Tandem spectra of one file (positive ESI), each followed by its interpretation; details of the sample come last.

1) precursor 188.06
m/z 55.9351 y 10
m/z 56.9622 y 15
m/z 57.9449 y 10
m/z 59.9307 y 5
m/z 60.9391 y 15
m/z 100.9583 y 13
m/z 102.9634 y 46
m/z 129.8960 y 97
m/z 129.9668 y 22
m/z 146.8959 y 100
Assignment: Reads as inorganic or metal-containing ion. (p = 0.80). Retention time: 749 s.

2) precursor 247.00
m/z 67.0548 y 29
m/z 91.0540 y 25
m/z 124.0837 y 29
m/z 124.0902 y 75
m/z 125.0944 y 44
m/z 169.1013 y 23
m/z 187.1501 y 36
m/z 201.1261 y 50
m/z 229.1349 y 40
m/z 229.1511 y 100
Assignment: Low-mass fragments fit 91.0540 C7H7+. Retention time: 748 s.

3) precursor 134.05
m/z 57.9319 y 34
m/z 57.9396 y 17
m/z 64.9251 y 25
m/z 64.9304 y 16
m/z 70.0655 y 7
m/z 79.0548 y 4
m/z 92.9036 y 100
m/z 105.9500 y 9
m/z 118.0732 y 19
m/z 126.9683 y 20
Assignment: Reads as inorganic or metal-containing ion. (p = 0.80). Retention time: 749 s.

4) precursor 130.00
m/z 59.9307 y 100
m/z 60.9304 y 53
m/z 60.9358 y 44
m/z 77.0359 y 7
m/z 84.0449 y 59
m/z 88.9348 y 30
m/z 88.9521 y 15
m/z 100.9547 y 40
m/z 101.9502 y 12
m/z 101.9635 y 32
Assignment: Reads as inorganic or metal-containing ion. (p = 0.80). Retention time: 750 s.

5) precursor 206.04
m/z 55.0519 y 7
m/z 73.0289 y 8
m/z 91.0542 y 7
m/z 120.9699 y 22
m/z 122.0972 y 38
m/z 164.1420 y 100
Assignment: Reads as inorganic or metal-containing ion. A better scan would help confirm this. (p = 0.78). Retention time: 752 s.

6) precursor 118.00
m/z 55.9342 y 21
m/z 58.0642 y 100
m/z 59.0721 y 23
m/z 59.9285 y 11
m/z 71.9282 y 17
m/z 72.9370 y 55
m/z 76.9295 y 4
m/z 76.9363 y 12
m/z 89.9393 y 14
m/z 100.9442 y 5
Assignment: Reads as inorganic or metal-containing ion. (p = 0.80). Retention time: 753 s.

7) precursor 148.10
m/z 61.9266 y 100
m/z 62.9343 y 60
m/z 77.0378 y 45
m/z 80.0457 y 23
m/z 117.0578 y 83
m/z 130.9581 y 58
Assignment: Reads as inorganic or metal-containing ion. A better scan would help confirm this. (p = 0.78). Retention time: 752 s.

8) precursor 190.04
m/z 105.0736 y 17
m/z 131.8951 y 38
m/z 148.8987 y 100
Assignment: Reads as inorganic or metal-containing ion. A better scan would help confirm this. (p = 0.78). Retention time: 752 s.

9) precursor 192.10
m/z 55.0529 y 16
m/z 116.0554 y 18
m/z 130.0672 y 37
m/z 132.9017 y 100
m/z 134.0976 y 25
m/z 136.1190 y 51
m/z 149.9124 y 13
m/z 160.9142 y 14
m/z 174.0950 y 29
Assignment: Reads as inorganic or metal-containing ion. A better scan would help confirm this. (p = 0.78). Retention time: 752 s.

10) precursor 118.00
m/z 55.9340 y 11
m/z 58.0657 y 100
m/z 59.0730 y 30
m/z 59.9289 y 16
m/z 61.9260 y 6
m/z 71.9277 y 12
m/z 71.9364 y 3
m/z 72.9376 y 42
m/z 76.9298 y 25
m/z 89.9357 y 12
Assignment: Reads as inorganic or metal-containing ion. (p = 0.80). Retention time: 750 s.

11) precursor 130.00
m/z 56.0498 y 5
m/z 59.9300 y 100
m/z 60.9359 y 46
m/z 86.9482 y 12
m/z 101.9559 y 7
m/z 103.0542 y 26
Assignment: Reads as inorganic or metal-containing ion. A better scan would help confirm this. (p = 0.78). Retention time: 748 s.

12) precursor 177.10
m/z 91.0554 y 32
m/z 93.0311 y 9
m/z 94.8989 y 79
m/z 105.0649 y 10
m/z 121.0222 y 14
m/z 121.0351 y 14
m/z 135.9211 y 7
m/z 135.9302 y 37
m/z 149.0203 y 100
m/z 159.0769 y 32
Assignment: Reads as inorganic or metal-containing ion. A better scan would help confirm this. (p = 0.78). Retention time: 753 s.

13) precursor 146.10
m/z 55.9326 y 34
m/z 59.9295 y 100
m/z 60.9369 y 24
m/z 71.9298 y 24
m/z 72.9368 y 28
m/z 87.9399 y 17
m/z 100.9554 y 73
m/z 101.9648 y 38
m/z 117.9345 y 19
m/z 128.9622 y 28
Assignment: Reads as inorganic or metal-containing ion. (p = 0.80). Retention time: 750 s.

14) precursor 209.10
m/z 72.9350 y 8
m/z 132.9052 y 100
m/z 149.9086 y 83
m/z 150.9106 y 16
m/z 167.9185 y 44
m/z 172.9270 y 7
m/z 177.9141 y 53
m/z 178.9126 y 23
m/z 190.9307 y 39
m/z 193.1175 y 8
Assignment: Reads as inorganic or metal-containing ion. (p = 0.80). Retention time: 748 s.

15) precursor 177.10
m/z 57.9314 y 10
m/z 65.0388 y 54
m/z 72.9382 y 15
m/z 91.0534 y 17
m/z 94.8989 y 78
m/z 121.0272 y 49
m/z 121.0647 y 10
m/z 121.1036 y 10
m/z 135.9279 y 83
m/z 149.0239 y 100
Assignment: Reads as inorganic or metal-containing ion. A better scan would help confirm this. (p = 0.78). Retention time: 747 s.

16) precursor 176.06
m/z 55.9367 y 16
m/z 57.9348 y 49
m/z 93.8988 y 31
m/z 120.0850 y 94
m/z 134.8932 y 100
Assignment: Reads as inorganic or metal-containing ion. A better scan would help confirm this. (p = 0.78). Retention time: 751 s.

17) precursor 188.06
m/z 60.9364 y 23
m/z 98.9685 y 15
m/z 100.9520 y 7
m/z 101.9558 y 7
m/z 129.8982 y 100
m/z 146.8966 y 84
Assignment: Reads as inorganic or metal-containing ion. (p = 0.80). Retention time: 752 s.

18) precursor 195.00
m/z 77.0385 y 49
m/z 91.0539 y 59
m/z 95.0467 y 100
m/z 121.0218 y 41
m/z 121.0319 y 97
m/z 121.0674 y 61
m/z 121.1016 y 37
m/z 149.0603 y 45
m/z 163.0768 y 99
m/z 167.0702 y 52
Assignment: No confident match or formula. Retention time: 751 s.

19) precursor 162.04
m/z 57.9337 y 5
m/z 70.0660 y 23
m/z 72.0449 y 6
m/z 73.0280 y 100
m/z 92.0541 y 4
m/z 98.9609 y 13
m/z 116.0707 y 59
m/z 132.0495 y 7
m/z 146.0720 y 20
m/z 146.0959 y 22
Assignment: Low-mass fragments fit 73.0280 C3H5O2+. Retention time: 751 s.

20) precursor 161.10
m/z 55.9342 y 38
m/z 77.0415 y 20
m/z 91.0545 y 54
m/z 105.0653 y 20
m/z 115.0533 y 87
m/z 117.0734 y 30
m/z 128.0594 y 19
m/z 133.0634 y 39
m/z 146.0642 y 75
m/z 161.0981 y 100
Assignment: Reads as inorganic or metal-containing ion. A better scan would help confirm this. (p = 0.78). Retention time: 750 s.

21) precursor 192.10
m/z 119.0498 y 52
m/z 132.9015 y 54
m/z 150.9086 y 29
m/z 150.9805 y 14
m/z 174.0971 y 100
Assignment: Reads as inorganic or metal-containing ion. A better scan would help confirm this. (p = 0.78). Retention time: 749 s.

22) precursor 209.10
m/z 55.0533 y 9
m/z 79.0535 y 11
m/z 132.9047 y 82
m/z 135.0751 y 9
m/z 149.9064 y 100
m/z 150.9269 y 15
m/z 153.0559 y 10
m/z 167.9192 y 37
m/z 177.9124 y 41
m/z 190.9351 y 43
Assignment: Reads as inorganic or metal-containing ion. (p = 0.80). Retention time: 751 s.

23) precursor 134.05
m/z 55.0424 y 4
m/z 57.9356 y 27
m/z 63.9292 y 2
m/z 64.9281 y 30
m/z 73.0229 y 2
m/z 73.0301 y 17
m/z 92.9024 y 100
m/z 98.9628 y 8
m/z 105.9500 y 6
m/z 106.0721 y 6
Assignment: Reads as inorganic or metal-containing ion. (p = 0.80). Retention time: 752 s.

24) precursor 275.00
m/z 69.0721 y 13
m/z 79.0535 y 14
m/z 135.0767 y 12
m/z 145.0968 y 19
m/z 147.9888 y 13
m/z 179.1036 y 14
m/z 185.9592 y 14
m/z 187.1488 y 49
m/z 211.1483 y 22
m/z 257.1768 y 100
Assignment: Unknown. Retention time: 751 s.

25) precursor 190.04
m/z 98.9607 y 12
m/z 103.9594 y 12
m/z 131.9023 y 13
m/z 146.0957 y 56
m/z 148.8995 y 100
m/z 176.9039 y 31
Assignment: Reads as inorganic or metal-containing ion. A better scan would help confirm this. (p = 0.78). Retention time: 749 s.

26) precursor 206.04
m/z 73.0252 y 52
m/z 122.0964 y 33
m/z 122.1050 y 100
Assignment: Reads as inorganic or metal-containing ion. A better scan would help confirm this. (p = 0.78). Retention time: 749 s.

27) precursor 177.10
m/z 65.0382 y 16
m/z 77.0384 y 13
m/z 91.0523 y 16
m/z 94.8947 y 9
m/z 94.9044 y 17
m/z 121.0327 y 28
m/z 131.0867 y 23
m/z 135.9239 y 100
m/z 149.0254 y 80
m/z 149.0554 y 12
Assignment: Reads as inorganic or metal-containing ion. A better scan would help confirm this. (p = 0.78). Retention time: 750 s.

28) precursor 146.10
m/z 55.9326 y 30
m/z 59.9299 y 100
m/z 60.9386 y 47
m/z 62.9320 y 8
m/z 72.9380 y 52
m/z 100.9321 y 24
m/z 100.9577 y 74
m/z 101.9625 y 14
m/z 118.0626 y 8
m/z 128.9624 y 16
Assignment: Reads as inorganic or metal-containing ion. (p = 0.80). Retention time: 752 s.

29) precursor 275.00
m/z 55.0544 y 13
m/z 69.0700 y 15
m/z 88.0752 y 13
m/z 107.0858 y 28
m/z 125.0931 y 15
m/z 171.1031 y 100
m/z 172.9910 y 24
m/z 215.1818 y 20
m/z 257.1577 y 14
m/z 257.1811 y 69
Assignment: Low-mass fragments fit 69.0700 C5H9+, 55.0544 C4H7+. Retention time: 748 s.

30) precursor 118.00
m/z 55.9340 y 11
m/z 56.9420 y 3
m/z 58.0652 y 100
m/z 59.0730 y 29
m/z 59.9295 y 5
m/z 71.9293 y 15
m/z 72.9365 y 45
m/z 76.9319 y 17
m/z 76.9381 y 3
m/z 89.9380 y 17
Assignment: Reads as inorganic or metal-containing ion. (p = 0.80). Retention time: 747 s.

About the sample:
Organism: Mus musculus
Acquired on: ABI Sciex 5600 TripleTOF
Study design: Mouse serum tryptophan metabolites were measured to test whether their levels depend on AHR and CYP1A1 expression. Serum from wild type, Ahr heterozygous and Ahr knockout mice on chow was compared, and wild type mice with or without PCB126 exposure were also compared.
Sample metadata: material: serum; treatment: none (chow diet); genotype: Ahr heterozygous (Ahr+/-); chromatography: Reversed phase; ACQUITY UPLC BEH C18 (100 x 2.1mm,1.7um)
Study: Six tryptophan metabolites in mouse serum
